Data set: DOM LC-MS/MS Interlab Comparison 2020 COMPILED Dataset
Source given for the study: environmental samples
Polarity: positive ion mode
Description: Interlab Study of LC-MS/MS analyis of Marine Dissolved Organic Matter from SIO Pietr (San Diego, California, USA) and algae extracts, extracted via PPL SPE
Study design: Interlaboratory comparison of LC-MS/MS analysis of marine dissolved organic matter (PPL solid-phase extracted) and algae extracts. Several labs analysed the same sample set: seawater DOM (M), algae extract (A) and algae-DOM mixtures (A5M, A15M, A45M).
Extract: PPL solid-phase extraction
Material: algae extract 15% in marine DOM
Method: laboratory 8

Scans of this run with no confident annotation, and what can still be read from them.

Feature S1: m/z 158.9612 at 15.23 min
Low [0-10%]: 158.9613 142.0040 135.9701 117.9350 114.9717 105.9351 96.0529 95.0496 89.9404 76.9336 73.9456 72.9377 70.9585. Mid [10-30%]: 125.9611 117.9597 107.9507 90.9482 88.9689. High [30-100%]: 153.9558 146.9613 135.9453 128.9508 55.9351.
Likely inorganic or metal-containing ion.

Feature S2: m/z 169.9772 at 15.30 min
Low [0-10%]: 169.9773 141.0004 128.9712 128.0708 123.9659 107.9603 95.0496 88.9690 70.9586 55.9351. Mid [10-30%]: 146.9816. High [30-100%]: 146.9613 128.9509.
Likely inorganic or metal-containing ion.

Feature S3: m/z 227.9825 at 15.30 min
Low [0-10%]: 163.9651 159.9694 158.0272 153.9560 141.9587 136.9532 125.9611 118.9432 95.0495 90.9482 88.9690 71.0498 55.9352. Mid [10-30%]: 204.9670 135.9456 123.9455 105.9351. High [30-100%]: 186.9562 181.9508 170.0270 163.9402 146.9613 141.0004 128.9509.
Likely inorganic or metal-containing ion.

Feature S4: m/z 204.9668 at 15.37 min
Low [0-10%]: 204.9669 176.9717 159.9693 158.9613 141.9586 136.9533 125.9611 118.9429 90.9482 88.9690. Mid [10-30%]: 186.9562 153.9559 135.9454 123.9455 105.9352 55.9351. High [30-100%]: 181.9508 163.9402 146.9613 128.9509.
Likely inorganic or metal-containing ion.

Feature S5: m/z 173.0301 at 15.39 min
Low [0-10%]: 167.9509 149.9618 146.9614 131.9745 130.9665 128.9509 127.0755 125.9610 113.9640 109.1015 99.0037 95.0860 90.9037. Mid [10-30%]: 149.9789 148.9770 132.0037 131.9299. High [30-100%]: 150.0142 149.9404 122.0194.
Likely inorganic or metal-containing ion. This scan alone may not settle the call.

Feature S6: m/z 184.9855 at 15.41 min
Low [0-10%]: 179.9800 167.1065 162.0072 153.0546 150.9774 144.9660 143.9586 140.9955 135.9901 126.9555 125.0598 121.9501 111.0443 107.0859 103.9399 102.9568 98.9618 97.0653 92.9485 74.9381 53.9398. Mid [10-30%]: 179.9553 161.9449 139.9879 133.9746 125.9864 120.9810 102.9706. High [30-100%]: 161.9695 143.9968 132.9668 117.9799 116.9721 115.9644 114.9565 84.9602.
Likely inorganic or metal-containing ion.

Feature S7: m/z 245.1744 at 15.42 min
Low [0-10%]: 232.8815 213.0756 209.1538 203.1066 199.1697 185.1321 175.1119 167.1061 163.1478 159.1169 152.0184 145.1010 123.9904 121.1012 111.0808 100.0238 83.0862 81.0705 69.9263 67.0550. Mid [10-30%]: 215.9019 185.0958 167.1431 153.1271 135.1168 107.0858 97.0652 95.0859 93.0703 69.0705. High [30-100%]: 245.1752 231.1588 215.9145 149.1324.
Ion C13H25O4+, likely [M+H]+ of C13H24O4; structure open.
Peak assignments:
m/z 245.1752 C13H25O4+ precursor
m/z 231.1588 C12H23O4+
m/z 209.1538 C13H21O2+
m/z 199.1697 C12H23O2+
m/z 175.1119 C12H15O+
m/z 167.1431 C11H19O+
m/z 167.1061 C10H15O2+
m/z 163.1478 C12H19+
m/z 159.1169 C12H15+
m/z 153.1271 C10H17O+
m/z 149.1324 C11H17+
m/z 145.1010 C11H13+
m/z 135.1168 C10H15+
m/z 121.1012 C9H13+
m/z 111.0808 C7H11O+
m/z 107.0858 C8H11+
m/z 97.0652 C6H9O+
m/z 95.0859 C7H11+
m/z 93.0703 C7H9+
m/z 83.0862 C6H11+
m/z 81.0705 C6H9+
m/z 69.0705 C5H9+
m/z 67.0550 C5H7+

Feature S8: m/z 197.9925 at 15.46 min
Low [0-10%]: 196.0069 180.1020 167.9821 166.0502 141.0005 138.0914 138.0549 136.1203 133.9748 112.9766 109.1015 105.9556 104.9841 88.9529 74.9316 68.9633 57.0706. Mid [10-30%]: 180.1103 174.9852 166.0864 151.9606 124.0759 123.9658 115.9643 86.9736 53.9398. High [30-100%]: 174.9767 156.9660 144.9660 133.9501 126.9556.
Likely inorganic or metal-containing ion.
